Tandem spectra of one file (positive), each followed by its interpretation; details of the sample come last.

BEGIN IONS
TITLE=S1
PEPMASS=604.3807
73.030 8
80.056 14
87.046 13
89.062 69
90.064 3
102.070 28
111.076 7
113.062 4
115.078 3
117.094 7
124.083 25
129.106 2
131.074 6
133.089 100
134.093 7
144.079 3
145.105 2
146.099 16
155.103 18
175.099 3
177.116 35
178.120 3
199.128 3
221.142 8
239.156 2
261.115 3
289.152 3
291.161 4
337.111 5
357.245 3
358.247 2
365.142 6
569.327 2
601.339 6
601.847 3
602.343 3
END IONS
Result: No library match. No confident formula. Small ions: 89.062 C4H9O2+, 87.046 C4H7O2+, 73.030 C3H5O2+. Often a marker: 89.062 (polyethylene glycol unit); isomers are possible. Eluted at 247 s.

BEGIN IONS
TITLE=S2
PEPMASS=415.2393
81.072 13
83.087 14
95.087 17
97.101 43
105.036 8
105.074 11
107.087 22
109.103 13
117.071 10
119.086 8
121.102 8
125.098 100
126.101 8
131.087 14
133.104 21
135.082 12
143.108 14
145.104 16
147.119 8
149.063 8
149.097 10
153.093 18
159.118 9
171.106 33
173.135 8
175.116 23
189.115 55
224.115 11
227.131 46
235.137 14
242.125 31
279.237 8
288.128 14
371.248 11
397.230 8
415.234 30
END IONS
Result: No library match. Ranked ion formulas (unconfirmed): C19H35N4O4S+, score 0.12. Mass differences fit CO2 to 371.248. Small ions: 109.103 C8H13+, 107.087 C8H11+, 97.101 C7H13+, 95.087 C7H11+, 83.087 C6H11+, 81.072 C6H9+. Eluted at 292 s.

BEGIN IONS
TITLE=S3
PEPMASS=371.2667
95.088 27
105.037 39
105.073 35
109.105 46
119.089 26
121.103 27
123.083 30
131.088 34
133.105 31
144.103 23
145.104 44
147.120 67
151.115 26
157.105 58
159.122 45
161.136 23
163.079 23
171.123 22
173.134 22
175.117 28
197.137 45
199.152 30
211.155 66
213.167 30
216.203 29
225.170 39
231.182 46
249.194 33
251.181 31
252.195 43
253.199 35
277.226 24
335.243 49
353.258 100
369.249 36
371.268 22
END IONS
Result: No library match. No confident formula. Mass differences fit H2O to 353.258, 2 H2O to 335.243. Small ions: 121.103 C9H13+, 95.088 C7H11+. Eluted at 271 s.

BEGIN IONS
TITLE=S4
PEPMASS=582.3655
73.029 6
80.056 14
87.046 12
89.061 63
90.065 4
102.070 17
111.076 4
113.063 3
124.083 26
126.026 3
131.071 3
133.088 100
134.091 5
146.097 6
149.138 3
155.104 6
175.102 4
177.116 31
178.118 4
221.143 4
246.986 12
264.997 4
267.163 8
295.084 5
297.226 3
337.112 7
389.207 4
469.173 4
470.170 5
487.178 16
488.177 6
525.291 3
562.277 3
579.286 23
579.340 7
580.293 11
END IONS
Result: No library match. No confident formula. Small ions: 89.061 C4H9O2+, 87.046 C4H7O2+, 73.029 C3H5O2+. Often a marker: 89.061 (polyethylene glycol unit); isomers are possible. Eluted at 245 s.

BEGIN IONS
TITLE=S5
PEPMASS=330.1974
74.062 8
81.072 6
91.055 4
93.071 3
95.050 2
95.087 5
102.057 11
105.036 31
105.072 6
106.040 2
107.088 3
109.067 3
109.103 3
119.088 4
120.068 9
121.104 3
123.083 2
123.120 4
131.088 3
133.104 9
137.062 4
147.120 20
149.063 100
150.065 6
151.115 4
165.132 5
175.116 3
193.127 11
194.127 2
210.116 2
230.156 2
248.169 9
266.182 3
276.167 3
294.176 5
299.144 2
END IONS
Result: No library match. No confident formula. Small ions: 102.057 C4H8NO2+, 95.087 C7H11+, 81.072 C6H9+, 74.062 C3H8NO+. Eluted at 284 s.

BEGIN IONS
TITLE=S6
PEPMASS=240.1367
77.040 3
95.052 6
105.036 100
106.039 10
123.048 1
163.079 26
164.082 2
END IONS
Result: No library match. Ranked ion formulas (unconfirmed): C8H22N3O3S+, score 0.32. Eluted at 268 s.

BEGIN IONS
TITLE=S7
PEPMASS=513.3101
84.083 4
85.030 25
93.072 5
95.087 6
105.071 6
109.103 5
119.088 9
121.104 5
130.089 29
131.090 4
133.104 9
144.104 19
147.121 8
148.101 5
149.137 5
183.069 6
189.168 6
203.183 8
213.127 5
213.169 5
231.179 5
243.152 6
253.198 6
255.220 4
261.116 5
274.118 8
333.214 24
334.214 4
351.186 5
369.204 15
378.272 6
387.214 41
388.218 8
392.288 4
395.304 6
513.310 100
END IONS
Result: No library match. No confident formula. Small ions: 95.087 C7H11+, 85.030 C4H5O2+. Eluted at 280 s.

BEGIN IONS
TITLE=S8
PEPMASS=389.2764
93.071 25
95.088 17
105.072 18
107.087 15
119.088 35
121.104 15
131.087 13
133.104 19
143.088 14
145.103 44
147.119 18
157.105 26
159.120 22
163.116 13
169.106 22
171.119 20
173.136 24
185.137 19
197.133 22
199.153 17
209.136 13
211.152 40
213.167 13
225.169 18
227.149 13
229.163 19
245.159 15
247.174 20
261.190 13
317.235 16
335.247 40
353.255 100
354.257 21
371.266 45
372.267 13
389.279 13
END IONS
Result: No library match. No confident formula. Mass differences fit H2O to 371.266, 2 H2O to 353.255, 3 H2O to 335.247. Small ions: 107.087 C8H11+, 93.071 C7H9+. Eluted at 284 s.

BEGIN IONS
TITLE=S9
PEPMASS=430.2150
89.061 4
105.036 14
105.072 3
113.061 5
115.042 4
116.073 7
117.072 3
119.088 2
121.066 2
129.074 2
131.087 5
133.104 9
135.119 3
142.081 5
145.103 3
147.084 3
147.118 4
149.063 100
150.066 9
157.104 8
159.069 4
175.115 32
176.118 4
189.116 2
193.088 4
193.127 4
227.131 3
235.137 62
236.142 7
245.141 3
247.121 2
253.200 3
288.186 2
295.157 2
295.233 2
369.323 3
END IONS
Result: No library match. Ranked ion formulas (unconfirmed): C23H32N3O3S+, score 0.14. Eluted at 287 s.

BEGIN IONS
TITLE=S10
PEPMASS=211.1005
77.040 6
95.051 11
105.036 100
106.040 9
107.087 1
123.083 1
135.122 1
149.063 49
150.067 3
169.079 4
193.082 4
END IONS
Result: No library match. Ranked ion formulas (unconfirmed): C8H19O4S+, score 0.34. Eluted at 286 s.

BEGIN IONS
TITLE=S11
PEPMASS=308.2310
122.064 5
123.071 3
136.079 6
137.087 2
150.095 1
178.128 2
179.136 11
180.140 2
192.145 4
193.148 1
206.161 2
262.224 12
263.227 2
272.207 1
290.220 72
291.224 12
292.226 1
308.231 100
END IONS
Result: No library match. No confident formula. Mass differences fit H2O to 290.220, CH2O2 to 262.224. Eluted at 254 s.

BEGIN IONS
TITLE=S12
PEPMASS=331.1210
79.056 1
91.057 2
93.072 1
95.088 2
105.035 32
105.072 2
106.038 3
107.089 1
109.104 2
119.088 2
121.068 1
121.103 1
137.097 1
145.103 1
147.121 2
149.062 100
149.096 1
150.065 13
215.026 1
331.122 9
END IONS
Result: Best ion formula, uncertain: C18H19O6+. A better scan would help confirm this. Some main peaks are unassigned, so the spectrum may be mixed. Eluted at 289 s.

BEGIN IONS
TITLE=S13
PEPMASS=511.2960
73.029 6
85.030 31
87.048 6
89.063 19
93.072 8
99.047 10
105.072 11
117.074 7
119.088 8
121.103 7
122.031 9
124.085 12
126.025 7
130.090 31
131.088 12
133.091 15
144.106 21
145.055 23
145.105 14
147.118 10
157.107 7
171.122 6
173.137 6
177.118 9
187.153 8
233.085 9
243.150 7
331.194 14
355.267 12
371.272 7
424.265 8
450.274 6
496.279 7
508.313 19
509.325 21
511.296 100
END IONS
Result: Best ion formula, uncertain: C27H43O9+. A better scan would help confirm this. Some main peaks are unassigned, so the spectrum may be mixed. Eluted at 264 s.

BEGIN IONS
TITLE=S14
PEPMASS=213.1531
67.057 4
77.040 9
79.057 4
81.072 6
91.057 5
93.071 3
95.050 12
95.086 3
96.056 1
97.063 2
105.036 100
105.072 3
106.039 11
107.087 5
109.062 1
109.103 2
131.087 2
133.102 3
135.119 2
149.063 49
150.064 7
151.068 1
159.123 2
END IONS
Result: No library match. No confident formula. Eluted at 283 s.

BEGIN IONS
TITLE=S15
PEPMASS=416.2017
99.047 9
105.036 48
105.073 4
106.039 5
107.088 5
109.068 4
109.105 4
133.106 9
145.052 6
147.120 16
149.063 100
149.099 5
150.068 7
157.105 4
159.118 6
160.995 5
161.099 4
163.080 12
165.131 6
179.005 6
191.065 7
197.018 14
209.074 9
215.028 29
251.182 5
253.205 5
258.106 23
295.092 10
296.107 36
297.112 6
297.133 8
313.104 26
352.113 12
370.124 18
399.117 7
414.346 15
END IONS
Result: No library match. Ranked ion formulas (unconfirmed): C22H30N3O3S+, score 0.19. Eluted at 271 s.

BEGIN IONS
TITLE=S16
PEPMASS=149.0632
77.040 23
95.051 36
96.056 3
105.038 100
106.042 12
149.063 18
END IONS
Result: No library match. Ranked ion formulas (unconfirmed): C6H13O2S+, score 0.54. Assuming C6H13O2S+: fragments: 105.038 C4H9OS+, 95.051 C6H7O+, 77.040 C6H5+. Eluted at 274 s.

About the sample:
Source: Homo sapiens
Mass spectrometer: maXis
Preparation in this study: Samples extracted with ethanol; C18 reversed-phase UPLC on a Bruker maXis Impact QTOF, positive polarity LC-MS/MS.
Material: feces
Method: C18 RP-UPLC maXis Impact positive mode
Clinical group: healthy late preterm infant
Keywords: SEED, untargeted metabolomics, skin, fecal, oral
